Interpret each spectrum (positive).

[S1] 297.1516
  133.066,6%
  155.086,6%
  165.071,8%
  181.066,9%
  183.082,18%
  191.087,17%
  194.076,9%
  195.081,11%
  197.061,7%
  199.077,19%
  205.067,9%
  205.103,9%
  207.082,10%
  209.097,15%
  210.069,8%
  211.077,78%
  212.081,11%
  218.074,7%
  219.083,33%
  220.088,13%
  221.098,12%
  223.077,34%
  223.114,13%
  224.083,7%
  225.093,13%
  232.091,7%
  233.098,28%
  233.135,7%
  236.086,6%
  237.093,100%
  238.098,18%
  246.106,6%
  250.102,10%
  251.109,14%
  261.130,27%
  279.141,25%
Reads as metal adduct ion. (p = 0.77). Observed at 3.6 min.

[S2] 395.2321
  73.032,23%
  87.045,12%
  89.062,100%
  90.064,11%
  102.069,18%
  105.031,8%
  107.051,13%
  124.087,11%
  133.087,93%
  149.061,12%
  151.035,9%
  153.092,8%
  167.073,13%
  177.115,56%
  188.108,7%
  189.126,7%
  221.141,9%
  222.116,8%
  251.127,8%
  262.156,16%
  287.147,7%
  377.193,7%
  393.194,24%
Small ions: 89.062 C4H9O2+, 87.045 C4H7O2+. Commonly read as 89.062 (polyethylene glycol unit), though other structures fit. No formula scored well. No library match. Observed at 3.7 min.

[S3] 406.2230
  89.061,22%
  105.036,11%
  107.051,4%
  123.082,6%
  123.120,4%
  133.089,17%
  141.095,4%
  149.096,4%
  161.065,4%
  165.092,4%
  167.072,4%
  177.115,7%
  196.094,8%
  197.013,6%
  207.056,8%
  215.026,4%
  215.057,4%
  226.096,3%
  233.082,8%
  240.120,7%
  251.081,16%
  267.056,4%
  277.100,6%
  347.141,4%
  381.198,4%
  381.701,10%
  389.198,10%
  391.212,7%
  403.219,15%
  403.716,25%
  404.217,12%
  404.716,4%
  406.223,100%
Losses from the precursor: NH3 to 389.198. Small ions: 89.061 C4H9O2+. Commonly read as 89.061 (polyethylene glycol unit), though other structures fit. No formula scored well. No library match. Observed at 3.7 min.

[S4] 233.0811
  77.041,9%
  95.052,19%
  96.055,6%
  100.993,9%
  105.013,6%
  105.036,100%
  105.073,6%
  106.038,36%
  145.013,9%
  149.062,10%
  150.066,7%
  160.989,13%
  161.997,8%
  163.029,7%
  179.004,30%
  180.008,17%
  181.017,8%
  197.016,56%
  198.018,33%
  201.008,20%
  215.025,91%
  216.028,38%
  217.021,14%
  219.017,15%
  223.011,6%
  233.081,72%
Ion formula C11H14NaO4+; adduct and structure open. This ion alone may not settle the call. Much of the strong signal is not assigned to this ion. Observed at 3.7 min.

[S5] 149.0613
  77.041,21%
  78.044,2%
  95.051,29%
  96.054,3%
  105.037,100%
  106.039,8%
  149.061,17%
Small ions: 95.051 C6H7O+. Tentative formulas, best first: C6H13O2S+, score 0.35. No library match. Observed at 3.7 min.

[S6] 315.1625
  91.056,2%
  103.056,6% <C8H7+>
  105.035,14% <C7H5O+>
  105.071,6% <C8H9+>
  107.050,20% <C7H7O+>
  116.063,4%
  117.070,5% <C9H9+>
  121.066,3%
  129.071,5% <C10H9+>
  131.050,26% <C9H7O+>
  131.087,2%
  132.058,25%
  133.066,40% <C9H9O+>
  134.069,3%
  143.087,4%
  145.066,3%
  147.082,3%
  149.061,36% <C9H9O2+>
  150.065,2%
  159.082,3%
  171.082,3%
  183.082,3%
  199.077,31% <C13H11O2+>
  200.081,4%
  209.098,2%
  211.077,100% <C14H11O2+>
  212.081,14%
  213.091,4%
  225.093,29% <C15H13O2+ loss of C4H10O2>
  226.096,4%
  237.093,34% <C16H13O2+ loss of C3H10O2>
  238.097,7%
  253.125,10% <C17H17O2+ loss of C2H6O2>
  255.104,3%
  279.141,29% <C19H19O2+ loss of 2 H2O>
  280.144,5%
Ion formula probably C19H23O4+. This ion alone may not settle the call. (p = 0.86). Observed at 3.8 min.

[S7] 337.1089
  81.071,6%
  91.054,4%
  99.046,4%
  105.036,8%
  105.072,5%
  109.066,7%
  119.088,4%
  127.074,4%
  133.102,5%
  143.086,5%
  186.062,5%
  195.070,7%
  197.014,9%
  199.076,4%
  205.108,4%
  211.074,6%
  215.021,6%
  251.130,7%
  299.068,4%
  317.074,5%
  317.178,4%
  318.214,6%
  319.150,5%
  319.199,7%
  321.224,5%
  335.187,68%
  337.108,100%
Ion formula probably C18H18NaO5+. A better scan would help confirm this. Observed at 3.8 min.

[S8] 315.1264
  103.055,1%
  105.035,34% <C7H5O+>
  105.071,2%
  106.038,3%
  107.051,5% <C7H7O+>
  129.071,1%
  131.051,4%
  132.058,4%
  133.066,7% <C9H9O+>
  133.104,1%
  145.066,2%
  147.081,1%
  149.061,100% <C9H9O2+>
  150.064,8%
  161.099,1%
  171.080,1%
  199.077,6% <C13H11O2+>
  200.081,1%
  211.077,18% <C14H11O2+>
  212.082,3%
  225.093,6% <C15H13O2+ loss of C3H6O3>
  237.094,5%
  253.125,3%
  279.142,6%
[M+H]+ of C18H18O5; probably Diethylene glycol dibenzoate, O=C(OCCOCCOC(=O)c1ccccc1)c1ccccc1 or a near isomer. (p = 0.85). Observed at 3.8 min.
Candidates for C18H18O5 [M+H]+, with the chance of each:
- Diethylene glycol dibenzoate, O=C(OCCOCCOC(=O)c1ccccc1)c1ccccc1 0.46
- something else 0.54

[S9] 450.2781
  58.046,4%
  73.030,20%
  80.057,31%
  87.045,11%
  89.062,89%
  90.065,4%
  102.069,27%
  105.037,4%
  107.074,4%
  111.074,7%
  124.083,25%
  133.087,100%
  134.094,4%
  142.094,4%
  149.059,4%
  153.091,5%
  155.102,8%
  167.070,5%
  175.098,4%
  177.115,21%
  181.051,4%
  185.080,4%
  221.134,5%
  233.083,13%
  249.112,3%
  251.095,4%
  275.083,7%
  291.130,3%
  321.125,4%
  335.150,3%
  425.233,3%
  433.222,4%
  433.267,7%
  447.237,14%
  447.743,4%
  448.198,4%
Small ions: 87.045 C4H7O2+, 73.030 C3H5O2+. No formula scored well. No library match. Observed at 3.8 min.

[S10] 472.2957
  73.030,19%
  80.057,13%
  87.046,14%
  89.062,99% <C4H9O2+>
  90.066,7%
  102.070,33%
  109.067,4%
  111.077,6%
  117.093,5%
  124.082,33%
  131.069,5% <C6H11O3+>
  133.087,100% <C6H13O3+>
  134.093,15%
  146.095,9% <C10H12N+>
  155.102,7%
  175.098,4%
  177.113,37% <C8H17O4+>
  181.103,4%
  196.093,3%
  221.147,5%
  226.120,4%
  227.103,4%
  233.081,9% <C13H13O4+>
  261.116,7%
  263.092,6%
  263.134,4%
  265.148,5%
  268.170,4%
  303.108,4%
  447.240,3%
  451.272,5%
  469.258,21%
  469.760,7%
  470.286,10%
Ion formula probably C24H42NO8+. A better scan would help confirm this. (p = 0.72). Observed at 3.9 min.

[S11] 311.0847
  92.051,23%
  93.056,2%
  105.035,1%
  108.046,38% <C6H6NO+>
  109.049,3%
  110.061,3%
  120.057,1%
  124.051,1%
  125.060,3%
  126.068,1%
  127.052,4%
  141.055,4% <C7H9O3+>
  149.062,3%
  154.063,10%
  155.070,8% <C8H11O3+>
  156.013,38% <C6H6NO2S+>
  156.079,100%
  157.016,2%
  157.081,7%
  158.009,2%
  173.060,8%
  218.026,7%
  225.093,3%
  230.082,4%
  236.036,1%
  245.106,10% <C12H13N4O2+ loss of H2O2S>
  246.110,1%
  311.085,16%
Tentatively Sulfadimethoxine, COc1cc(NS(=O)(=O)c2ccc(N)cc2)nc(OC)n1 (C12H14N4O4S, [M+H]+). A better scan would help confirm this. (p = 0.57). Observed at 3.9 min.
Candidates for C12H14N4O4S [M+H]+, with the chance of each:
- Sulfadimethoxine, COc1cc(NS(=O)(=O)c2ccc(N)cc2)nc(OC)n1 0.57
- sulphamoprine, COc1cc(OC)nc(NS(=O)(=O)c2ccc(N)cc2)n1 0.07
- Sulfadoxine, COc1ncnc(NS(=O)(=O)c2ccc(N)cc2)c1OC 0.04
- something else 0.32

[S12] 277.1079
  105.035,6% <C7H5O+>
  107.052,7%
  121.106,3%
  125.059,4% <C7H9O2+>
  129.071,3% <C10H9+>
  131.002,3%
  131.088,4%
  132.058,3%
  133.064,6% <C9H9O+>
  135.081,4% <C9H11O+>
  147.081,7% <C10H11O+>
  149.098,4% <C10H13O+>
  179.087,3% <C14H11+ loss of CH6O5>
  197.015,3%
  211.077,15% <C14H11O2+ loss of CH6O3>
  225.094,6%
  237.096,3%
  277.108,100% <precursor>
Ion formula probably C15H17O5+. (p = 0.54). Observed at 3.9 min.

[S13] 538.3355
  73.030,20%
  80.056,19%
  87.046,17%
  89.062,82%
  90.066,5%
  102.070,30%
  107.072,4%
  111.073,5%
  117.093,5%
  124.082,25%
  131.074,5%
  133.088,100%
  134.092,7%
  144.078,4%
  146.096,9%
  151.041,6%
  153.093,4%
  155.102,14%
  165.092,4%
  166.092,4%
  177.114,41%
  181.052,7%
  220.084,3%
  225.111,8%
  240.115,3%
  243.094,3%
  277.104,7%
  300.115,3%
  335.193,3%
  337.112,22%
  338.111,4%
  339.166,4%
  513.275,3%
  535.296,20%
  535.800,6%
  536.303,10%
Small ions: 89.062 C4H9O2+, 87.046 C4H7O2+, 73.030 C3H5O2+. Commonly read as 89.062 (polyethylene glycol unit), though other structures fit. No formula scored well. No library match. Observed at 4.0 min.

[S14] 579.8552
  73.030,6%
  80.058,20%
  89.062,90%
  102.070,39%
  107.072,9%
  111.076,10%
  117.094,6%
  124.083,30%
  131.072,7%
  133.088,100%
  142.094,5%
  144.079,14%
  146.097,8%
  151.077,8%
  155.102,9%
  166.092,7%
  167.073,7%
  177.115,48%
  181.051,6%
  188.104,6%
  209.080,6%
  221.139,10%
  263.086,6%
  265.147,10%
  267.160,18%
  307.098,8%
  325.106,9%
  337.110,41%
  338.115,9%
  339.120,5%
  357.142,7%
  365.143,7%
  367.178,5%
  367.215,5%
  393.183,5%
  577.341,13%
Small ions: 89.062 C4H9O2+, 73.030 C3H5O2+. Commonly read as 89.062 (polyethylene glycol unit), though other structures fit. No formula scored well. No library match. Observed at 4.1 min.

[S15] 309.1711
  81.072,6% <C6H9+>
  91.056,6% <C7H7+>
  93.070,8% <C7H9+>
  99.047,8%
  105.071,12% <C8H9+>
  107.051,9% <C7H7O+>
  107.087,8% <C8H11+>
  108.046,9%
  109.102,6% <C8H13+>
  121.104,7%
  125.062,9% <C7H9O2+>
  133.067,8%
  133.102,7% <C10H13+>
  135.043,8% <C8H7O2+>
  137.098,10% <C9H13O+>
  144.057,6%
  145.102,10% <C11H13+>
  147.117,9% <C11H15+>
  149.061,8% <C9H9O2+>
  149.100,7%
  156.013,9%
  156.079,23%
  173.098,8% <C12H13O+>
  179.112,6%
  193.101,6% <C15H13+>
  211.078,23% <C14H11O2+ loss of C3H14O3>
  221.101,6%
  225.094,17%
  237.095,12%
  265.182,12% <C16H25O3+ loss of CO2>
  267.105,39%
  268.107,6%
  292.232,7%
  293.208,6%
  307.155,6%
  309.172,100% <precursor>
Ion formula probably C17H25O5+. A better scan would help confirm this. (p = 0.73). Observed at 4.1 min.

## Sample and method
Sample origin: Homo sapiens
MS platform: maXis
Preparation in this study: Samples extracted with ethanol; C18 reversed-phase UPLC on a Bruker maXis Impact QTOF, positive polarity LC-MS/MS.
Material: oral cavity swab
Clinical group: healthy late preterm infant
Method: C18 RP-UPLC maXis Impact positive mode
Keywords: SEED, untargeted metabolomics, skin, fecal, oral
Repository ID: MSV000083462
